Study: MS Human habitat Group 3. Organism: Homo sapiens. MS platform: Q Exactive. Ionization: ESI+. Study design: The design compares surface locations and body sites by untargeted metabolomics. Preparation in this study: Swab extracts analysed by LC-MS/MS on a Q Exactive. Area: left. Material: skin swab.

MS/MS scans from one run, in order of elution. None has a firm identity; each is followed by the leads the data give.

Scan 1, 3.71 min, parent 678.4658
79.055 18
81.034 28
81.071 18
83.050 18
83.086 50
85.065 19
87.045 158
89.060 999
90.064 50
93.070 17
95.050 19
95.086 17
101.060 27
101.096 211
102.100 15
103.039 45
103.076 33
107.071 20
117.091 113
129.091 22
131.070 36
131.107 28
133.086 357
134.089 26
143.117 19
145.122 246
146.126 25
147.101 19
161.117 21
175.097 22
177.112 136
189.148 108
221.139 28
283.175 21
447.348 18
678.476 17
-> Low-mass fragments fit 145.122 C8H17O2+, 117.091 C6H13O2+, 101.096 C6H13O+, 89.060 C4H9O2+, 87.045 C4H7O2+, 83.086 C6H11+. Commonly read as 89.060 (polyethylene glycol unit), though other structures fit.

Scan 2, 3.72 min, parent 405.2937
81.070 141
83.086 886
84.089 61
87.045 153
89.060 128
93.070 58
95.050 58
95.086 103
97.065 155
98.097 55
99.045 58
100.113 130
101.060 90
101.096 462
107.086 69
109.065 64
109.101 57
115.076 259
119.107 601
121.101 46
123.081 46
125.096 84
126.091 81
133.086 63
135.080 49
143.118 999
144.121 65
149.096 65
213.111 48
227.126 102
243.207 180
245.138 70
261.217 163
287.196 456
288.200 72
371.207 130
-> Low-mass fragments fit 149.096 C10H13O+, 143.118 C7H15N2O+, 126.091 C7H12NO+, 125.096 C8H13O+, 119.107 C6H15O2+, 115.076 C6H11O2+, 109.101 C8H13+, 109.065 C7H9O+, 107.086 C8H11+, 101.096 C6H13O+, 101.060 C5H9O2+, 100.113 C6H14N+, 99.045 C5H7O2+, 98.097 C6H12N+, 97.065 C6H9O+, 95.086 C7H11+, 95.050 C6H7O+, 93.070 C7H9+, 89.060 C4H9O2+, 87.045 C4H7O2+, 83.086 C6H11+, 81.070 C6H9+.

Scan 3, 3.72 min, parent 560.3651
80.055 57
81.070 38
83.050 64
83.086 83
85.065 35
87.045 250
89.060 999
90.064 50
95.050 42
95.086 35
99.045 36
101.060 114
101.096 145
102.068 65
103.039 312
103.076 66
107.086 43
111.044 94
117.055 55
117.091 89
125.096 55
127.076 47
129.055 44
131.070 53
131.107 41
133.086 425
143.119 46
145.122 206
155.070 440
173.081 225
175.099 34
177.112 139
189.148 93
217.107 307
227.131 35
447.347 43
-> Ion formula probably C25H54NO12+. This spectrum alone may not be enough to confirm it.
Annotated peaks: 83.050 C5H7O+; 83.086 C6H11+; 87.045 C4H7O2+; 89.060 C4H9O2+; 95.050 C6H7O+; 101.060 C5H9O2+; 101.096 C6H13O+; 103.039 C4H7O3+; 103.076 C5H11O2+; 107.086 C8H11+; 111.044 C6H7O2+; 117.055 C5H9O3+; 117.091 C6H13O2+; 125.096 C8H13O+; 127.076 C7H11O2+; 129.055 C6H9O3+; 131.070 C6H11O3+; 131.107 C7H15O2+; 145.122 C8H17O2+; 155.070 C8H11O3+; 173.081 C8H13O4+; 189.148 C10H21O3+; 217.107 C10H17O5+

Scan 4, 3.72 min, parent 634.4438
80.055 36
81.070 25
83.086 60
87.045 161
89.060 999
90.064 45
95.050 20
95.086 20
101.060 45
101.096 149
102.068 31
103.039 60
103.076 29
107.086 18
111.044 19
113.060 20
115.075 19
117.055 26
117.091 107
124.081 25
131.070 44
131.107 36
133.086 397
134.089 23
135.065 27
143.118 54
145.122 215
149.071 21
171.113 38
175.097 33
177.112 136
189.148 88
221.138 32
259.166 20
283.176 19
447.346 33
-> Low-mass fragments fit 145.122 C8H17O2+, 143.118 C7H15N2O+, 117.091 C6H13O2+, 103.039 C4H7O3+, 101.096 C6H13O+, 89.060 C4H9O2+, 87.045 C4H7O2+, 83.086 C6H11+. Commonly read as 89.060 (polyethylene glycol unit), though other structures fit.

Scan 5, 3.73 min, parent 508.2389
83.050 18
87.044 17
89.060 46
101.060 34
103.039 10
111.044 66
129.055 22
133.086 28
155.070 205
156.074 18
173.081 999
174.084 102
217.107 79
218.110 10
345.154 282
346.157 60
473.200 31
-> C22H38NO12+; most likely C22H34O12 as [M+NH4]+. No structure assigned. Class: Carboxylic acids and derivatives.
Annotated peaks: 89.060 C4H9O2+; 111.044 C6H7O2+; 155.070 C8H11O3+; 173.081 C8H13O4+; 217.107 C10H17O5+; 345.154 C16H25O8+
Chance of each structure for C22H34O12 [M+NH4]+: O=C(O)CCCCC(=O)OCCOC(=O)CCCCC(=O)OCCOC(=O)CCCCC(=O)O (in silico) 0.19; bis[2-[2-(4-oxobutanoyloxy)ethoxy]ethyl] hexanedioate, O=CCCC(=O)OCCOCCOC(=O)CCCCC(=O)OCCOCCOC(=O)CCC=O 0.03; not listed 0.78

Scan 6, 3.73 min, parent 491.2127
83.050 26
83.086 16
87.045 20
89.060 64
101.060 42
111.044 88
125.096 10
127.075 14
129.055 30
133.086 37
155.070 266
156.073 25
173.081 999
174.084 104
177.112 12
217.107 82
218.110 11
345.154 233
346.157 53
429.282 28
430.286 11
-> C22H35O12+; most likely C22H34O12 as [M+H]+. No structure assigned. Class: Carboxylic acids and derivatives.
Annotated peaks: 89.060 C4H9O2+; 101.060 C5H9O2+; 111.044 C6H7O2+; 155.070 C8H11O3+; 173.081 C8H13O4+; 217.107 C10H17O5+; 345.154 C16H25O8+
Chance of each structure for C22H34O12 [M+H]+: O=C(O)CCCCC(=O)OCCOC(=O)CCCCC(=O)OCCOC(=O)CCCCC(=O)O (in silico) 0.19; not listed 0.81

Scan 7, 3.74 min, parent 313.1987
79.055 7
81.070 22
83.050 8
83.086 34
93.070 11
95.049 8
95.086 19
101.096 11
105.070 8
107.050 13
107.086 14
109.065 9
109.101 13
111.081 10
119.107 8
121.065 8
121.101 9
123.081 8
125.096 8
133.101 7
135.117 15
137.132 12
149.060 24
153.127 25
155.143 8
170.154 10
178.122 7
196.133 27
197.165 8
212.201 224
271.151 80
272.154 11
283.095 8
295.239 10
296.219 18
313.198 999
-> Ion formula probably C15H30NaO5+. Another ion of the same compound would help confirm this.

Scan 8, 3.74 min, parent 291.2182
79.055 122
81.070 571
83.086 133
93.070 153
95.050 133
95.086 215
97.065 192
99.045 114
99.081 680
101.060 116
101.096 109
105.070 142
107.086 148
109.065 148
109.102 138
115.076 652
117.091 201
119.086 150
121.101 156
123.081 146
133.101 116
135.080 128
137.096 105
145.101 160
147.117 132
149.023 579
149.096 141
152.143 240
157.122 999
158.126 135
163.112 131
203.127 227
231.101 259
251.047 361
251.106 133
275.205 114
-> Low-mass fragments fit 157.122 C9H17O2+, 152.143 C10H18N+, 117.091 C6H13O2+, 115.076 C6H11O2+, 101.096 C6H13O+, 101.060 C5H9O2+, 99.081 C6H11O+, 83.086 C6H11+, 81.070 C6H9+, 79.055 C6H7+.

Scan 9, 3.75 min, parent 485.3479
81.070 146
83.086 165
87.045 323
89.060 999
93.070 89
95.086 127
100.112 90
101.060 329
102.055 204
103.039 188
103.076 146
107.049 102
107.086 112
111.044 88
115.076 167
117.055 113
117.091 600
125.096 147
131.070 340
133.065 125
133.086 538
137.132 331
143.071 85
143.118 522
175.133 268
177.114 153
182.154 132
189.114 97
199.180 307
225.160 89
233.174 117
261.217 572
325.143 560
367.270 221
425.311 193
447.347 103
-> Ion formula probably C27H49O7+. This spectrum alone may not be enough to confirm it.
Annotated peaks: 81.070 C6H9+; 83.086 C6H11+; 87.045 C4H7O2+; 93.070 C7H9+; 95.086 C7H11+; 101.060 C5H9O2+; 103.039 C4H7O3+; 103.076 C5H11O2+; 107.049 C7H7O+; 107.086 C8H11+; 111.044 C6H7O2+; 115.076 C6H11O2+; 117.055 C5H9O3+; 117.091 C6H13O2+; 125.096 C8H13O+; 131.070 C6H11O3+; 133.065 C9H9O+; 137.132 C10H17+; 143.071 C7H11O3+; 175.133 C9H19O3+; 367.270 C18H39O7+
Chance of each structure for C27H48O7 [M+H]+: CCCCCCCCCc1ccc(OCCOCCOCCOCCOCCOCCO)cc1 0.07; CCCCCCC(C)(C)c1ccc(OCCOCCOCCOCCOCCOCCO)cc1 0.06; not listed 0.87

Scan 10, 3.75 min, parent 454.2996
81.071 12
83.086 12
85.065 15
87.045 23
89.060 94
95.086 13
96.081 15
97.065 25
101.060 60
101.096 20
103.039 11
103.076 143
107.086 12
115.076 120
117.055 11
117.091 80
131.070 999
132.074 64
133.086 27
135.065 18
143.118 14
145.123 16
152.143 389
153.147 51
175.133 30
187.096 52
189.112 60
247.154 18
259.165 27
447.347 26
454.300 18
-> Ion formula probably C21H44NO9+.
Annotated peaks: 89.060 C4H9O2+; 101.060 C5H9O2+; 103.076 C5H11O2+; 115.076 C6H11O2+; 117.091 C6H13O2+; 131.070 C6H11O3+; 152.143 C10H18N+; 187.096 C9H15O4+; 189.112 C9H17O4+; 454.300 C21H44NO9+ precursor

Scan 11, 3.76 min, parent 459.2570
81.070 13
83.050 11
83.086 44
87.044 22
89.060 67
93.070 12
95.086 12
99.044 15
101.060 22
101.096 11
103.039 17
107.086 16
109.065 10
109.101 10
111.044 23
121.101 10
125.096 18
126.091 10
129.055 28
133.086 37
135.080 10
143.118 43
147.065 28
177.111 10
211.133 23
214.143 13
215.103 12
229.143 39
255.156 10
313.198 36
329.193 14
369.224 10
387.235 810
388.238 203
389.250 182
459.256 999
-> Low-mass fragments fit 89.060 C4H9O2+, 83.086 C6H11+.

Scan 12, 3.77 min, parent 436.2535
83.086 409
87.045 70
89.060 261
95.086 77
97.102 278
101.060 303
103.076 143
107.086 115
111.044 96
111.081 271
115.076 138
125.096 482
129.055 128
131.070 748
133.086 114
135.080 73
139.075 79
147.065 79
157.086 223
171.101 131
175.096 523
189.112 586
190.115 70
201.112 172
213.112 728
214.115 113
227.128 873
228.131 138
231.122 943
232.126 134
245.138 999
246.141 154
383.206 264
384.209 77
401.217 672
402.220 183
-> Ion formula probably C20H38NO9+.
Annotated peaks: 83.086 C6H11+; 87.045 C4H7O2+; 89.060 C4H9O2+; 95.086 C7H11+; 97.102 C7H13+; 101.060 C5H9O2+; 103.076 C5H11O2+; 107.086 C8H11+; 111.044 C6H7O2+; 111.081 C7H11O+; 115.076 C6H11O2+; 125.096 C8H13O+; 129.055 C6H9O3+; 131.070 C6H11O3+; 135.080 C9H11O+; 139.075 C8H11O2+; 147.065 C6H11O4+; 157.086 C8H13O3+; 171.101 C9H15O3+; 175.096 C8H15O4+; 189.112 C9H17O4+; 201.112 C10H17O4+; 213.112 C11H17O4+; 227.128 C12H19O4+; 231.122 C11H19O5+; 245.138 C12H21O5+; 383.206 C20H31O7+ (2 H2O + NH3 lost); 401.217 C20H33O8+ (H2O + NH3 lost)

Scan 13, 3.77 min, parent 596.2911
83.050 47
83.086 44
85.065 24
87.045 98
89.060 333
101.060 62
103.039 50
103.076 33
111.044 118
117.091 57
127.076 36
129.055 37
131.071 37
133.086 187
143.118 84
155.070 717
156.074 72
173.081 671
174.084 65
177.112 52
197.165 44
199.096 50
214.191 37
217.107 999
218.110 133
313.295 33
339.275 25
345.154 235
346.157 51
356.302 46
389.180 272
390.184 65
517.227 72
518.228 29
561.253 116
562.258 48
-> C26H46NO14+; most likely C26H42O14 as [M+NH4]+. No structure assigned.
Annotated peaks: 83.050 C5H7O+; 83.086 C6H11+; 87.045 C4H7O2+; 89.060 C4H9O2+; 101.060 C5H9O2+; 103.039 C4H7O3+; 111.044 C6H7O2+; 117.091 C6H13O2+; 155.070 C8H11O3+; 173.081 C8H13O4+; 199.096 C10H15O4+; 217.107 C10H17O5+; 345.154 C16H25O8+; 389.180 C18H29O9+; 517.227 C24H37O12+ (C2H9NO2 lost); 561.253 C26H41O13+ (H2O + NH3 lost)
Chance of each structure for C26H42O14 [M+NH4]+: O=C(O)CCCCC(=O)OCCOCCOC(=O)CCCCC(=O)OCCOCCOC(=O)CCCCC(=O)O (in silico) 0.19; not listed 0.81

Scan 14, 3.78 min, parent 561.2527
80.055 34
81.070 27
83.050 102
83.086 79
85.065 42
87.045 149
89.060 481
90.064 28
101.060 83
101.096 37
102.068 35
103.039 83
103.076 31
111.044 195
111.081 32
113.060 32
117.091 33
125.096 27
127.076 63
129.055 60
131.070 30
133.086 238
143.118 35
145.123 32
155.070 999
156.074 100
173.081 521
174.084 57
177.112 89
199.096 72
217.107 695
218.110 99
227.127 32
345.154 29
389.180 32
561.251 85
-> Low-mass fragments fit 155.070 C8H11O3+, 129.055 C6H9O3+, 127.076 C7H11O2+, 111.044 C6H7O2+, 103.039 C4H7O3+, 101.060 C5H9O2+, 89.060 C4H9O2+, 87.045 C4H7O2+, 83.086 C6H11+, 83.050 C5H7O+. Commonly read as 89.060 (polyethylene glycol unit), though other structures fit. Tentative formulas, best first: C26H41O13+ (93% of fragment height).

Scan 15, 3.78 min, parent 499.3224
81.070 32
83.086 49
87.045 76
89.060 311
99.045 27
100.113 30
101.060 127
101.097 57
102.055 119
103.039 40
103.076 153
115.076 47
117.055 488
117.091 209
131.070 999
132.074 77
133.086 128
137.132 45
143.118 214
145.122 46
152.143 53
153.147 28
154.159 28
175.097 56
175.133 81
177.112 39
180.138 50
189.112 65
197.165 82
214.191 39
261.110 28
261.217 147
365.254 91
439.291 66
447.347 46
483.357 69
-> Low-mass fragments fit 152.143 C10H18N+, 143.118 C7H15N2O+, 131.070 C6H11O3+, 117.091 C6H13O2+, 117.055 C5H9O3+, 103.076 C5H11O2+, 102.055 C4H8NO2+, 101.097 C6H13O+, 101.060 C5H9O2+, 89.060 C4H9O2+, 87.045 C4H7O2+. Commonly read as 89.060 (polyethylene glycol unit), though other structures fit.

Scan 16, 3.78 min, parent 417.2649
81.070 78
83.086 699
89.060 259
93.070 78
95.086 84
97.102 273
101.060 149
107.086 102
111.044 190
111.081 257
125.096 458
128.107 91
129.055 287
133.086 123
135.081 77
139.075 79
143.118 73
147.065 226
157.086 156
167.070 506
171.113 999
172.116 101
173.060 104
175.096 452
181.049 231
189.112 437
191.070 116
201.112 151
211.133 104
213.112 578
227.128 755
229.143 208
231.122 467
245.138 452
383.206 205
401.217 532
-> Low-mass fragments fit 171.113 C8H15N2O2+, 157.086 C8H13O3+, 143.118 C7H15N2O+, 135.081 C9H11O+, 129.055 C6H9O3+, 128.107 C7H14NO+, 125.096 C8H13O+, 111.081 C7H11O+, 111.044 C6H7O2+, 107.086 C8H11+, 101.060 C5H9O2+, 97.102 C7H13+, 95.086 C7H11+, 93.070 C7H9+, 89.060 C4H9O2+, 83.086 C6H11+, 81.070 C6H9+. Commonly read as 89.060 (polyethylene glycol unit), though other structures fit.
